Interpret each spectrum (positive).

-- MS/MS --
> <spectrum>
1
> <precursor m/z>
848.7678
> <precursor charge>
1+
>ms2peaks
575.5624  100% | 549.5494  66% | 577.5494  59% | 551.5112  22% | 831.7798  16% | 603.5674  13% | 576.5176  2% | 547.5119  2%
Ion formula probably C53H102NO6+. Elutes at 4208 s.

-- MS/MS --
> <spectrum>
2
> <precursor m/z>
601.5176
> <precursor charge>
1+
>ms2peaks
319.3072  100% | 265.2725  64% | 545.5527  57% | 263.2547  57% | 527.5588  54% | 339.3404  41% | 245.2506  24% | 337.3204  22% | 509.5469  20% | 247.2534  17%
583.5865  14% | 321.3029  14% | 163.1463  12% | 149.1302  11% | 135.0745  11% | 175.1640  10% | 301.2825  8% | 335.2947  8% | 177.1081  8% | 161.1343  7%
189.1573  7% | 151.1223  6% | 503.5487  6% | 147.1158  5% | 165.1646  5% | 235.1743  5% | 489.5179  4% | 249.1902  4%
Ion formula probably C39H69O4+. A better scan would help confirm this. Much of the strong signal is not assigned to this ion. Elutes at 4217 s.

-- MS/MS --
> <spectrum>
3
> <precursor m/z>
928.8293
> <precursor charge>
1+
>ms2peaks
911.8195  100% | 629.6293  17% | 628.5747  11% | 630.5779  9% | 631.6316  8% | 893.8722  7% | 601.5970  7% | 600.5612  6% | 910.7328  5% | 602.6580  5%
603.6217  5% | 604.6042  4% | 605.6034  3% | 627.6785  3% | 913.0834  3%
Ion formula probably C59H110NO6+. Much of the strong signal is not assigned to this ion. Elutes at 4222 s.

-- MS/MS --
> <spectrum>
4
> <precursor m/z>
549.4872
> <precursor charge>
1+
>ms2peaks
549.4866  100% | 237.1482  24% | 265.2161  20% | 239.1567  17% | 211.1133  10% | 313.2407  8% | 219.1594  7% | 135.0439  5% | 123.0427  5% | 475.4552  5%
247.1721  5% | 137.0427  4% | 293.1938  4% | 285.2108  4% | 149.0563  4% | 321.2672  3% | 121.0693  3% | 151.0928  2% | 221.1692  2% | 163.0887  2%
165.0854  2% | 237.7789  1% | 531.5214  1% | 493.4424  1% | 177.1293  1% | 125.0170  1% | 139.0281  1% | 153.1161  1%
Composition C35H65O4+; not identified further. A better scan would help confirm this. Elutes at 4199 s.

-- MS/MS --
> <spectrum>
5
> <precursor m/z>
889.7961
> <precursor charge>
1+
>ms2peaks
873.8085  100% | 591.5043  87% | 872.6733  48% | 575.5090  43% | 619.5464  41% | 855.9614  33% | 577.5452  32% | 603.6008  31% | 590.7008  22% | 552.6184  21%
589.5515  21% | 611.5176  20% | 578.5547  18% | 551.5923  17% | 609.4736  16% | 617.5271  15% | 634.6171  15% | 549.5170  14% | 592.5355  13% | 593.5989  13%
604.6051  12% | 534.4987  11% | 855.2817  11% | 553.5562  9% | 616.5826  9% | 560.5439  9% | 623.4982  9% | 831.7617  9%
Ion formula probably C55H105N2O6+. This ion alone may not settle the call. Elutes at 4202 s.

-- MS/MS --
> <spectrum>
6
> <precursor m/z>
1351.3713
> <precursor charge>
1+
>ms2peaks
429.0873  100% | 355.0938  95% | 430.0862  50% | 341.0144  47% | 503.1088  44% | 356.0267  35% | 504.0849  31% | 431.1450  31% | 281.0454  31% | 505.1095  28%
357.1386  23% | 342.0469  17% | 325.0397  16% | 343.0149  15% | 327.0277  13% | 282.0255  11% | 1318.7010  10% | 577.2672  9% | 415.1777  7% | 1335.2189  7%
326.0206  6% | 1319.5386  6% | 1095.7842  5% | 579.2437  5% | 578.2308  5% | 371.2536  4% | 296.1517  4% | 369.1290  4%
Reads as siloxane background ion. A better scan would help confirm this. Elutes at 4203 s.

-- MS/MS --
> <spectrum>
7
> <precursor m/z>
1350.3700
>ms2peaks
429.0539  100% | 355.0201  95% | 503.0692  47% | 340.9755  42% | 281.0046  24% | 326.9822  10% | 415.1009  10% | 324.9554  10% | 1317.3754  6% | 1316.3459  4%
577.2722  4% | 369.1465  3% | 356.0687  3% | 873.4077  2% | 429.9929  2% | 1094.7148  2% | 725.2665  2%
Reads as siloxane background ion. A better scan would help confirm this. Elutes at 4204 s.

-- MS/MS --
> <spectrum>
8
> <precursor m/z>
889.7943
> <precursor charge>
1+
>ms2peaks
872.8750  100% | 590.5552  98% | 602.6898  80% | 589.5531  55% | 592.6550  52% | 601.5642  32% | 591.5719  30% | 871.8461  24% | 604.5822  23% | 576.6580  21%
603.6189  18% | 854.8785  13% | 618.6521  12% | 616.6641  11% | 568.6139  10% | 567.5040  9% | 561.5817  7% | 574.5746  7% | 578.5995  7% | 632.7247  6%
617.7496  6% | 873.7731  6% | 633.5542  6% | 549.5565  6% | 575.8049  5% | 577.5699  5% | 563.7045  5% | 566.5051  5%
Ion formula probably C55H105N2O6+. This ion alone may not settle the call. Elutes at 4222 s.

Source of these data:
Organism: Mus musculus
MS platform: LTQ Orbitrap Velos
Sample: method: lipidomics LC-MS/MS positive mode, LTQ Orbitrap Velos; time: 2 days; material: lung
Project: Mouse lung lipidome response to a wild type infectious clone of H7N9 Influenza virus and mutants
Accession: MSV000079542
